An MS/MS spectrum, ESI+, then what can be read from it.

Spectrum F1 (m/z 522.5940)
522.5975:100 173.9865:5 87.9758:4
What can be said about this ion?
The ion is C36H76N+. A better scan would help confirm this. RT = 745 s

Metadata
Source given for the study: food metagenome
Mass spectrometer: maXis
Food category: food_source_plant
Method: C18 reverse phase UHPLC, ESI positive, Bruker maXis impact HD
Material: Sweet_potato_baked_peel_eaten_fat_added_in_cooking
Setting: solid material, frozen
Extract: ethanol-water (19:1)
Title: GFOP - Food - Beverage - Data set 1
Tags: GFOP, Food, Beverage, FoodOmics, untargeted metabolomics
